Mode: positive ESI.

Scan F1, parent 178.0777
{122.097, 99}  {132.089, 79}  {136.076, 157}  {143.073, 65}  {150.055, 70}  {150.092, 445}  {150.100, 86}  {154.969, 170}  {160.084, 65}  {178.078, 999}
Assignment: Unknown. Eluted at 6.9 min.

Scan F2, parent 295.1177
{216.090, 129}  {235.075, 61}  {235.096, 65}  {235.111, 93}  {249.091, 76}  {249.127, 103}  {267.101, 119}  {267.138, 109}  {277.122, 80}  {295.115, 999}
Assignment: Neutral losses: C2H4O2 to 235.096. Eluted at 6.9 min.

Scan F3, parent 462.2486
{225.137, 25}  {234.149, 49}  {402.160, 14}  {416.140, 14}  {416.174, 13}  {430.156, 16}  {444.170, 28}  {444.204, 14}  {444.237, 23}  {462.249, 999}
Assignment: No confident match or formula. Eluted at 6.9 min.

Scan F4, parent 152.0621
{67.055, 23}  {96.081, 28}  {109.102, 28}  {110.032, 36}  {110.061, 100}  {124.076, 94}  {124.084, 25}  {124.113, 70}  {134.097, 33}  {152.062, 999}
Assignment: No annotation. Eluted at 6.9 min.

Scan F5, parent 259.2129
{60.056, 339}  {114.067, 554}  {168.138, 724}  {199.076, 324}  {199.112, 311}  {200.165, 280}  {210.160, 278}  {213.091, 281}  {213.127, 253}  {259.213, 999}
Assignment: Candidate ion formulas, none certain: C12H27N4O2+ (37% of fragment height). Low-mass fragments fit 114.067 C4H8N3O+. Eluted at 7.0 min.

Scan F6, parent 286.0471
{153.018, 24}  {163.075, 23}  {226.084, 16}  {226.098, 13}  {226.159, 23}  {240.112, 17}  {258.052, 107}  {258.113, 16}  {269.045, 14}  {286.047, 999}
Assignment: Candidate ion formulas, none certain: C11H13NO6P+ (54% of fragment height). Neutral losses: CO to 258.052. Eluted at 7.0 min.

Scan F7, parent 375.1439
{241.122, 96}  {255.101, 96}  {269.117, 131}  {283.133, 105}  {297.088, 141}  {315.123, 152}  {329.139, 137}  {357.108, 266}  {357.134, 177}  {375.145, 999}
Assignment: The ion is C20H23O7+. Confidence 0.97. Eluted at 7.0 min.
Fragment ions: m/z 375.145 precursor | m/z 357.134 C20H21O6+ (loss of H2O) | m/z 329.139 C19H21O5+ (loss of CH2O2) | m/z 315.123 C18H19O5+ (loss of C2H4O2) | m/z 283.133 C18H19O3+ (loss of C2H4O4) | m/z 241.122 C16H17O2+ (loss of C4H6O5)

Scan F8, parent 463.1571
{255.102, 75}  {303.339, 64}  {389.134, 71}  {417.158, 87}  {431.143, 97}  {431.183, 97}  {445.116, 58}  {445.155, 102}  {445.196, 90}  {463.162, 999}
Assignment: Best ion formula, uncertain: C21H28NaO10+. Confidence 0.66. Eluted at 7.0 min.
Fragment ions: m/z 463.162 precursor | m/z 255.102 C16H15O3+

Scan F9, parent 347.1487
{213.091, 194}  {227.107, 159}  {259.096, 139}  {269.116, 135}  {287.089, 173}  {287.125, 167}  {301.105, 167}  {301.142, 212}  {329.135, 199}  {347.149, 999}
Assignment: The ion is C19H23O6+. Confidence 0.94. Eluted at 7.0 min.
Fragment ions: m/z 347.149 precursor | m/z 259.096 C15H15O4+ (loss of C4H8O2) | m/z 227.107 C15H15O2+ (loss of C4H8O4) | m/z 213.091 C14H13O2+ (loss of C5H10O4)

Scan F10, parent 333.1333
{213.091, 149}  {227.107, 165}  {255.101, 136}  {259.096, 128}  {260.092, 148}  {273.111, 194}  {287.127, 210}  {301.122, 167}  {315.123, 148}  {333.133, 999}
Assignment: The ion is C18H21O6+. This scan alone may not settle the call. Confidence 0.91. Eluted at 7.0 min.
Fragment ions: m/z 333.133 precursor | m/z 315.123 C18H19O5+ (loss of H2O) | m/z 227.107 C15H15O2+ (loss of C3H6O4) | m/z 213.091 C14H13O2+ (loss of C4H8O4)

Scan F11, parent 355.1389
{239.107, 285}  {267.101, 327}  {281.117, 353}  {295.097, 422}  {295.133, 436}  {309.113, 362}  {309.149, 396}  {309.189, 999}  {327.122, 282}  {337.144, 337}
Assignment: Best ion formula, uncertain: C17H23O8+. Another ion of the same compound would help confirm this. Eluted at 7.0 min.

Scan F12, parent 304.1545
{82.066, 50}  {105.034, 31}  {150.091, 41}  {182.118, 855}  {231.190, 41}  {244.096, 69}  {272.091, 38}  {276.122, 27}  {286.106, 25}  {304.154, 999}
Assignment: [M+H]+ of C17H21NO4, probably Cocaine, COC(=O)C1C(OC(=O)c2ccccc2)CC2CCC1N2C. Confidence 0.87. Eluted at 7.0 min.
Chance of each structure for C17H21NO4 [M+H]+: Cocaine, COC(=O)C1C(OC(=O)c2ccccc2)CC2CCC1N2C 0.87 | something else 0.13
Fragment ions: m/z 304.154 precursor | m/z 182.118 C10H16NO2+ (*C1CC2CCC(C1C(=O)OC)N2C) | m/z 150.091 C9H12NO+ (loss of C8H10O3) | m/z 82.066 C5H8N+

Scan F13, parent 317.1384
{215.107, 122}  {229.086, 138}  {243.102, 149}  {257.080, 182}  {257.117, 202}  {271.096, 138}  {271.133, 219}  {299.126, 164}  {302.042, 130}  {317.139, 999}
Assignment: The ion is C18H21O5+. Confidence 1.00. Eluted at 7.0 min.
Fragment ions: m/z 317.139 precursor | m/z 257.117 C16H17O3+ (loss of C2H4O2) | m/z 243.102 C15H15O3+ (loss of C3H6O2) | m/z 229.086 C14H13O3+ (loss of C4H8O2) | m/z 215.107 C14H15O2+ (loss of C4H6O3)

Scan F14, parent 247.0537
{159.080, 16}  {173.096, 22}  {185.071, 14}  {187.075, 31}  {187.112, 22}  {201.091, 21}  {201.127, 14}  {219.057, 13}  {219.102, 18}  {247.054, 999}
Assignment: Unassigned. Eluted at 7.0 min.

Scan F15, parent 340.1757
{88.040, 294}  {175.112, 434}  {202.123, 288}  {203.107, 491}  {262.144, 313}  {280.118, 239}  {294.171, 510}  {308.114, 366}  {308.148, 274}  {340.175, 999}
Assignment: C17H26NO6+; most likely C17H25NO6 as [M+H]+. No structure assigned. Class: Carboxylic acids and derivatives. Confidence 0.89. Eluted at 7.1 min.
Fragment ions: m/z 340.175 precursor | m/z 294.171 C16H24NO4+ (loss of CH2O2) | m/z 280.118 C14H18NO5+ (loss of C3H8O) | m/z 203.107 C13H15O2+ (loss of C4H11NO4) | m/z 202.123 C13H16NO+ (loss of C4H10O5) | m/z 175.112 C12H15O+ (loss of C5H11NO5) | m/z 88.040 C3H6NO2+

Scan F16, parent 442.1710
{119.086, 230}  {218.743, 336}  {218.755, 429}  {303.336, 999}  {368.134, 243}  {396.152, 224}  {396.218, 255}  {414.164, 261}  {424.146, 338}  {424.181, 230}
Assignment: Low-mass fragments fit 119.086 C9H11+. Eluted at 7.1 min.

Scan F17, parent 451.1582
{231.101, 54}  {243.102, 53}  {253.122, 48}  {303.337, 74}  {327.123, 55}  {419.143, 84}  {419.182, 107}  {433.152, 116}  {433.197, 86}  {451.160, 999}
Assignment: Best ion formula, uncertain: C20H28NaO10+. Confidence 0.59. Eluted at 7.1 min.
Fragment ions: m/z 451.160 precursor | m/z 327.123 C19H19O5+ (loss of CH9NaO5) | m/z 253.122 C17H17O2+ (loss of C3H11NaO8) | m/z 243.102 C15H15O3+ | m/z 231.101 C14H15O3+

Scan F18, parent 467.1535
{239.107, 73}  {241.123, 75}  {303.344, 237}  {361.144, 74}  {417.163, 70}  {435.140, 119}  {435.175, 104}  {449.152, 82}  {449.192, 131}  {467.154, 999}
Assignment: No annotation. Eluted at 7.1 min.

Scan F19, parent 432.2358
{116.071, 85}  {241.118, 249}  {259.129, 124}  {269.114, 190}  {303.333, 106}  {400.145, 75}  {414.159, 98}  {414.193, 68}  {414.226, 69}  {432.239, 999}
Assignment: Neutral losses: H2O to 414.226. Low-mass fragments fit 116.071 C5H10NO2+. Eluted at 7.1 min.

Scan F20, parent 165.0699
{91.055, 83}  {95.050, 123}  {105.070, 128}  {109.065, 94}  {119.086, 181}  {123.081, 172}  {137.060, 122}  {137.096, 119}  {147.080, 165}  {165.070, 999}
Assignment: Low-mass fragments fit 91.055 C7H7+. Commonly read as 91.055 (benzyl or tropylium), though other structures fit. Eluted at 7.1 min.

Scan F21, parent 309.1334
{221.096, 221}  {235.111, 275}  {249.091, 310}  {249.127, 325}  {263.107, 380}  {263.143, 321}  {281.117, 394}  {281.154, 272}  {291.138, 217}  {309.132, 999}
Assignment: The ion is C16H21O6+. Another ion of the same compound would help confirm this. Eluted at 7.1 min.

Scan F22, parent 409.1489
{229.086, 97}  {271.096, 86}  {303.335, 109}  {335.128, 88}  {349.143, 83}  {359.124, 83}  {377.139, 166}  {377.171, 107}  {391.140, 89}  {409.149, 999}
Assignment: Best ion formula, uncertain: C20H25O9+. Eluted at 7.1 min.

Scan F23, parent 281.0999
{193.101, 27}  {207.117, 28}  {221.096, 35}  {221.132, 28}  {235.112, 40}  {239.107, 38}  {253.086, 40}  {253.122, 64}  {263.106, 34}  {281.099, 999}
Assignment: Unknown. Eluted at 7.1 min.

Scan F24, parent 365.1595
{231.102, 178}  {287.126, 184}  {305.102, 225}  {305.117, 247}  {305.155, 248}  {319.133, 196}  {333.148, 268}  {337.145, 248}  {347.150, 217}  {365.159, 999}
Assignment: The ion is C19H25O7+. Confidence 0.96. Eluted at 7.1 min.
Fragment ions: m/z 365.159 precursor | m/z 347.150 C19H23O6+ (loss of H2O) | m/z 231.102 C14H15O3+ (loss of C5H10O4)

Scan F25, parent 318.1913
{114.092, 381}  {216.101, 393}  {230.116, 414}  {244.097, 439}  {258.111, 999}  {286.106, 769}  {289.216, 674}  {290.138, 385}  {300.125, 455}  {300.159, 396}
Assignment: Low-mass fragments fit 114.092 C6H12NO+. Eluted at 7.2 min.

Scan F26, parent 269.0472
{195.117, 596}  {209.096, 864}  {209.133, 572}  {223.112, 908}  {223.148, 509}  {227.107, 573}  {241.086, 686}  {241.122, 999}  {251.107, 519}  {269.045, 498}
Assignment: No annotation. Eluted at 7.2 min.

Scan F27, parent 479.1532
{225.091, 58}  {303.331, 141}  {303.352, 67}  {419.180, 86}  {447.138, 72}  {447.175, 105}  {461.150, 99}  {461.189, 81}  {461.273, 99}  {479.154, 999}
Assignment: Best ion formula, uncertain: C21H28NaO11+. This scan alone may not settle the call. Confidence 0.77. Eluted at 7.2 min.
Fragment ions: m/z 479.154 precursor | m/z 225.091 C15H13O2+

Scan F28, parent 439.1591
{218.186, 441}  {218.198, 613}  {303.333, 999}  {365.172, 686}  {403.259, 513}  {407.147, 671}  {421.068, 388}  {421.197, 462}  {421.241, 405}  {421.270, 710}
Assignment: Unassigned. Eluted at 7.2 min.

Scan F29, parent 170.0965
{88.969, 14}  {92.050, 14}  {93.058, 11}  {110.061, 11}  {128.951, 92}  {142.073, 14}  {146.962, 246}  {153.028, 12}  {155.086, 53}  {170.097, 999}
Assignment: Best ion formula, uncertain: C12H12N+. This scan alone may not settle the call. Eluted at 7.2 min.

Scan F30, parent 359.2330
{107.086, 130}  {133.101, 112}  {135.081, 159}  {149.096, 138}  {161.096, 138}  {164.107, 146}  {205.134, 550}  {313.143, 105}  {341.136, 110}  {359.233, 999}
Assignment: Candidate ion formulas, none certain: C21H31N2O3+ (53% of fragment height). The first would be C21H30N2O3 as [M+H]+. Assuming C21H31N2O3+: assigned ions: 205.134 C12H17N2O+, 164.107 C10H14NO+, 161.096 C11H13O+, 149.096 C10H13O+, 135.081 C9H11O+, 133.101 C10H13+, 107.086 C8H11+. Eluted at 7.3 min.

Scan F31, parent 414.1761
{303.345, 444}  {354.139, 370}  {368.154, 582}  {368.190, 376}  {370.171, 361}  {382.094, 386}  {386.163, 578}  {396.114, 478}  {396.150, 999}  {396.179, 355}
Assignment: Unassigned. Eluted at 7.3 min.

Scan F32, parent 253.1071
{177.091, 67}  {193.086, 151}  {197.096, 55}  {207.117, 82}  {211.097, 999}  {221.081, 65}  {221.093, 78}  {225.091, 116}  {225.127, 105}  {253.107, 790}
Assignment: Best ion formula, uncertain: C13H17O5+. Confidence 0.89. Eluted at 7.3 min.
Fragment ions: m/z 253.107 precursor | m/z 221.081 C12H13O4+ (loss of CH4O) | m/z 211.097 C11H15O4+ (loss of C2H2O) | m/z 193.086 C11H13O3+ (loss of C2H4O2) | m/z 177.091 C11H13O2+ (loss of C2H4O3)

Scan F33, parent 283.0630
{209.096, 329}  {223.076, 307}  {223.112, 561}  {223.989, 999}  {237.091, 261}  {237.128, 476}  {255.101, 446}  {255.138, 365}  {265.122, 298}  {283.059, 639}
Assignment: Neutral losses: C3H9N to 223.989. Eluted at 7.3 min.

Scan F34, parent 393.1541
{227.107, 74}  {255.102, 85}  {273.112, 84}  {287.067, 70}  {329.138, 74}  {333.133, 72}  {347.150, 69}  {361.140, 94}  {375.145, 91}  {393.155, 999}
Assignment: Best ion formula, uncertain: C20H25O8+. Confidence 0.81. Eluted at 7.3 min.
Fragment ions: m/z 393.155 precursor | m/z 375.145 C20H23O7+ (loss of H2O) | m/z 347.150 C19H23O6+ (loss of CH2O2) | m/z 329.138 C19H21O5+ (loss of CH2O2 + H2O) | m/z 273.112 C16H17O4+ (loss of C4H8O4) | m/z 255.102 C16H15O3+ (loss of C4H10O5) | m/z 227.107 C15H15O2+ (loss of C5H10O6)

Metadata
Listed for the study as a whole: Synechococcus, environmental samples
MS platform: Orbitrap QExactive HF
Preparation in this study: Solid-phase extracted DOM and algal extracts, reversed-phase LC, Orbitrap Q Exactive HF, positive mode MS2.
Material: marine DOM
Project: DOM Interlab-LCMS 2021 - lab15
Accession: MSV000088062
